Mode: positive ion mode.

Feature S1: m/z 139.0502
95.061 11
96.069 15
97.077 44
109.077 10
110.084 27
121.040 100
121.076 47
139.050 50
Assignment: C6H7N2O2+; most likely C6H6N2O2 as [M+H]+. No structure assigned. Eluted at 1023 s.

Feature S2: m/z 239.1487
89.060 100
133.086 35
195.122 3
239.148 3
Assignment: [M+H]+ of C10H22O6; probably pentaethylene glycol, OCCOCCOCCOCCOCCO or a near isomer. Class: Organooxygen compounds. Eluted at 1028 s.
Assigned peaks: 239.148 = precursor; 133.086 = C6H13O3+; 89.060 = C4H9O2+
Chance of each structure for C10H22O6 [M+H]+: pentaethylene glycol, OCCOCCOCCOCCOCCO (0.44); other (0.56)

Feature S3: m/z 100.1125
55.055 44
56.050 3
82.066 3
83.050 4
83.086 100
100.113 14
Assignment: The ion is C6H14N+. Class: Organonitrogen compounds. This scan alone may not settle the call. Eluted at 1031 s.
Assigned peaks: 100.113 = precursor; 83.086 = C6H11+ loss of NH3; 55.055 = C4H7+ loss of C2H7N

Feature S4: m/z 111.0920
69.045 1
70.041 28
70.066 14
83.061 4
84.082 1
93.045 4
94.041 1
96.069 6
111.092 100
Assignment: Tentative composition C6H11N2+. Eluted at 1034 s.

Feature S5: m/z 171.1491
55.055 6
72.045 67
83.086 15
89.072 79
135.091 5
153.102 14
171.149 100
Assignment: C9H19N2O+; most likely C9H18N2O as [M+H]+. No structure assigned. Eluted at 1036 s.
Assigned peaks: 171.149 = precursor; 89.072 = C3H9N2O+ loss of C6H10; 83.086 = C6H11+ loss of C3H8N2O; 72.045 = C3H6NO+ loss of C6H13N; 55.055 = C4H7+
Chance of each structure for C9H18N2O [M+H]+: 3-Cyclohexyl-1,1-dimethylurea, CN(C)C(=O)NC1CCCCC1 (0.28); other (0.72)

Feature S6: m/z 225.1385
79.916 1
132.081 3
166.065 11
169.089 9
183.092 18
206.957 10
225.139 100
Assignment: C15H17N2+; most likely C15H16N2 as [M+H]+. No structure assigned. Eluted at 1040 s.
Assigned peaks: 225.139 = precursor; 183.092 = C12H11N2+ loss of C3H6; 169.089 = C12H11N+•; 166.065 = C12H8N+ loss of C3H9N; 132.081 = C9H10N+ loss of C6H7N

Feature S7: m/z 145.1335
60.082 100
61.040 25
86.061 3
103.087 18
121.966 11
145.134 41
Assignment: Tentatively 1,3-Dipropan-2-ylurea, CC(C)NC(=O)NC(C)C or a related isomer (C7H16N2O, [M+H]+). Class: Organic carbonic acids and derivatives. Eluted at 1042 s.
Assigned peaks: 145.134 = precursor; 103.087 = C4H11N2O+ loss of C3H6; 60.082 = C3H10N+ loss of C4H7NO
Chance of each structure for C7H16N2O [M+H]+: 1,3-Dipropan-2-ylurea, CC(C)NC(=O)NC(C)C (0.50); other (0.50)

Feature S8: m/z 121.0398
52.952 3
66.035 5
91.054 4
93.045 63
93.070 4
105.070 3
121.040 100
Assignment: C6H5N2O+; most likely C6H4N2O as [M+H]+. No structure assigned. Eluted at 1042 s.
Assigned peaks: 121.040 = precursor; 93.045 = C5H5N2+ loss of CO; 66.035 = C4H4N+ loss of C2HNO

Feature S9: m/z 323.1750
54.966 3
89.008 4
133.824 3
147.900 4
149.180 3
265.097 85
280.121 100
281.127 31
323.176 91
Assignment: Likely 1,4-Bis(N-isopropylamino)anthraquinone, CC(C)Nc1ccc(NC(C)C)c2c1C(=O)c1ccccc1C2=O (C20H22N2O2, [M+H]+). Class: Anthracenes. Eluted at 1042 s.
Assigned peaks: 323.176 = precursor; 280.121 = C17H16N2O2+•; 265.097 = C16H13N2O2+ loss of C4H10
Chance of each structure for C20H22N2O2 [M+H]+: 1,4-Bis(N-isopropylamino)anthraquinone, CC(C)Nc1ccc(NC(C)C)c2c1C(=O)c1ccccc1C2=O (0.82); other (0.18)

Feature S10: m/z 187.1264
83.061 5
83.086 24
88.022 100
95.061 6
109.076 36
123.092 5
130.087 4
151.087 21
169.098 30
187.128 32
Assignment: C9H19N2S+; most likely C9H18N2S as [M+H]+. No structure assigned. This scan alone may not settle the call. Eluted at 1048 s.
Assigned peaks: 187.128 = precursor; 123.092 = C7H11N2+ loss of C2H8S; 109.076 = C6H9N2+ loss of C3H10S; 95.061 = C5H7N2+ loss of C4H12S; 88.022 = C3H6NS+ loss of C6H13N; 83.086 = C6H11+; 83.061 = C4H7N2+
Chance of each structure for C9H18N2S [M+H]+: 3-cyclohexyl-1,1-dimethylthiourea, CN(C)C(=S)NC1CCCCC1 (0.17); 3-butyl-2,3,6,7-tetrahydro-1,4-thiazepin-5-amine, CCCCC1CSCCC(N)=N1 (0.04); 1-cyclohexyl-3-ethylthiourea, CCNC(=S)NC1CCCCC1 (0.03); other (0.76)

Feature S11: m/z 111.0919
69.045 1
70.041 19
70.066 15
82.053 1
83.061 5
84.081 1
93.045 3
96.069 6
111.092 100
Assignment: Tentative composition C6H11N2+. Eluted at 1056 s.
Assigned peaks: 111.092 = precursor; 83.061 = C4H7N2+ loss of C2H4; 70.066 = C4H8N+ loss of C2H3N; 69.045 = C3H5N2+ loss of C3H6

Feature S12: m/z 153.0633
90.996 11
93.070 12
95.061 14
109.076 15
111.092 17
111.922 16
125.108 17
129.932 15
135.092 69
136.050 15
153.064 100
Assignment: Formula: undetermined. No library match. Eluted at 1060 s.

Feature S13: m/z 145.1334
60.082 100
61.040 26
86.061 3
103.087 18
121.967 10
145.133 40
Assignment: Tentatively 1,3-Dipropan-2-ylurea, CC(C)NC(=O)NC(C)C or a related isomer (C7H16N2O, [M+H]+). Class: Organic carbonic acids and derivatives. Eluted at 1066 s.
Assigned peaks: 145.133 = precursor; 103.087 = C4H11N2O+ loss of C3H6; 60.082 = C3H10N+ loss of C4H7NO
Chance of each structure for C7H16N2O [M+H]+: 1,3-Dipropan-2-ylurea, CC(C)NC(=O)NC(C)C (0.50); other (0.50)

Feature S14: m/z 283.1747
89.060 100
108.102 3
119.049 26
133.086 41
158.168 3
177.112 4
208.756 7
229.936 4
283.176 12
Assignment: Likely Hexaethylene glycol, OCCOCCOCCOCCOCCOCCO (C12H26O7, [M+H]+). Class: Organooxygen compounds. Eluted at 1070 s.
Assigned peaks: 283.176 = precursor; 177.112 = C8H17O4+ from *CCOCCOCCOCCO; 133.086 = C6H13O3+ from *CCOCCOCCO; 119.049 = C8H7O+; 89.060 = C4H9O2+ from *CCOCCO
Chance of each structure for C12H26O7 [M+H]+: Hexaethylene glycol, OCCOCCOCCOCCOCCOCCO (0.80); other (0.20)

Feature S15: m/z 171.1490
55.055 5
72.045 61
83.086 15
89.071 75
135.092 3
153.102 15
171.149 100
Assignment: C9H19N2O+; most likely C9H18N2O as [M+H]+. No structure assigned. Eluted at 1073 s.
Assigned peaks: 171.149 = precursor; 89.071 = C3H9N2O+ loss of C6H10; 83.086 = C6H11+ loss of C3H8N2O; 72.045 = C3H6NO+ loss of C6H13N; 55.055 = C4H7+
Chance of each structure for C9H18N2O [M+H]+: 3-Cyclohexyl-1,1-dimethylurea, CN(C)C(=O)NC1CCCCC1 (0.28); other (0.72)

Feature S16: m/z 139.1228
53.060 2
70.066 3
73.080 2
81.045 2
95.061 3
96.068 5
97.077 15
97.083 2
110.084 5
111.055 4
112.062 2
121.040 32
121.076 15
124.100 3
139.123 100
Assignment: Tentative composition C8H15N2+. Eluted at 1073 s.

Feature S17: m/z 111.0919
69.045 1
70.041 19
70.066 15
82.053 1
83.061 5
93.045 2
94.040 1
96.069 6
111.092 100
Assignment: Tentative composition C6H11N2+. Eluted at 1082 s.
Assigned peaks: 111.092 = precursor; 83.061 = C4H7N2+ loss of C2H4; 70.066 = C4H8N+ loss of C2H3N; 69.045 = C3H5N2+ loss of C3H6

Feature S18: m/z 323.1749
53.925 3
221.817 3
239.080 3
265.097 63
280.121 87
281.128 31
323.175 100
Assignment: Likely 1,4-Bis(N-isopropylamino)anthraquinone, CC(C)Nc1ccc(NC(C)C)c2c1C(=O)c1ccccc1C2=O (C20H22N2O2, [M+H]+). Eluted at 1086 s.

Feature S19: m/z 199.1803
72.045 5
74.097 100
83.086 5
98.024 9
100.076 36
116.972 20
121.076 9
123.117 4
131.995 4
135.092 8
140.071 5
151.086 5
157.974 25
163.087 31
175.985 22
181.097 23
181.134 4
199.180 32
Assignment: C11H23N2O+; most likely C11H22N2O as [M+H]+. No structure assigned. Class: Organic carbonic acids and derivatives. Eluted at 1086 s.
Assigned peaks: 199.180 = precursor; 123.117 = C9H15+ loss of C2H8N2O; 100.076 = C5H10NO+ loss of C6H13N; 83.086 = C6H11+; 74.097 = C4H12N+; 72.045 = C3H6NO+
Chance of each structure for C11H22N2O [M+H]+: 3-cyclohexyl-1,1-diethylurea, CCN(CC)C(=O)NC1CCCCC1 (0.12); 3-(cyclopentylmethyl)-1,1-diethylurea, CCN(CC)C(=O)NCC1CCCC1 (0.05); other (0.83)

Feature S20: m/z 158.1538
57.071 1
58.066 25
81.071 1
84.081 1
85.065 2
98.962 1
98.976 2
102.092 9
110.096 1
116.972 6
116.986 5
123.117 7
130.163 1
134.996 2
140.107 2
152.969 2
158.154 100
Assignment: Likely 2,2,6,6-Tetramethyl-4-piperidinol, CC1(C)CC(O)CC(C)(C)N1 (C9H19NO, [M+H]+). Eluted at 1091 s.
Assigned peaks: 158.154 = precursor; 123.117 = C9H15+ loss of H2O + NH3; 102.092 = C5H12NO+ loss of C4H8; 85.065 = C5H9O+ loss of C4H11N; 81.071 = C6H9+ loss of C3H11NO; 58.066 = C3H8N+; 57.071 = C4H9+
Chance of each structure for C9H19NO [M+H]+: 2,2,6,6-Tetramethyl-4-piperidinol, CC1(C)CC(O)CC(C)(C)N1 (0.74); other (0.26)

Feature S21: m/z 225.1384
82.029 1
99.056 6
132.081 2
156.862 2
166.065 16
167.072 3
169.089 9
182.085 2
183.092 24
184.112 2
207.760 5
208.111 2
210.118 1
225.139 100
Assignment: C15H17N2+; most likely C15H16N2 as [M+H]+. No structure assigned. Eluted at 1094 s.
Assigned peaks: 225.139 = precursor; 184.112 = C13H14N+ loss of C2H3N; 183.092 = C12H11N2+ loss of C3H6; 169.089 = C12H11N+•; 166.065 = C12H8N+ loss of C3H9N; 132.081 = C9H10N+ loss of C6H7N

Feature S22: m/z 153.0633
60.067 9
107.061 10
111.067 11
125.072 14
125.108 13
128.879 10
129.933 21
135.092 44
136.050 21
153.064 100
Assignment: Formula: undetermined. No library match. Eluted at 1106 s.

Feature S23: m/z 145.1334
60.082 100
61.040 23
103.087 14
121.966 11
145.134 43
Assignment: Tentatively 1,3-Dipropan-2-ylurea, CC(C)NC(=O)NC(C)C or a related isomer (C7H16N2O, [M+H]+). Class: Organic carbonic acids and derivatives. Eluted at 1114 s.
Assigned peaks: 145.134 = precursor; 103.087 = C4H11N2O+ loss of C3H6; 60.082 = C3H10N+ loss of C4H7NO
Chance of each structure for C7H16N2O [M+H]+: 1,3-Dipropan-2-ylurea, CC(C)NC(=O)NC(C)C (0.50); other (0.50)

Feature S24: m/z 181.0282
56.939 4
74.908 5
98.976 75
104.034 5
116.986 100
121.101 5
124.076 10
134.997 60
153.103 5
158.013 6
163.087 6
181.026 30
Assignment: Reads as inorganic or metal-containing ion. Eluted at 1114 s.

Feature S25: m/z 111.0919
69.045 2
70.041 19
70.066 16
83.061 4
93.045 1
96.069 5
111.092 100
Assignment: Tentative composition C6H11N2+. Eluted at 1117 s.
Assigned peaks: 111.092 = precursor; 83.061 = C4H7N2+ loss of C2H4; 70.066 = C4H8N+ loss of C2H3N; 69.045 = C3H5N2+ loss of C3H6

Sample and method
Species: Homo sapiens
Instrument: Q-Exactive HF
Treatment: before mindfulness training (control)
Time: before training
Study: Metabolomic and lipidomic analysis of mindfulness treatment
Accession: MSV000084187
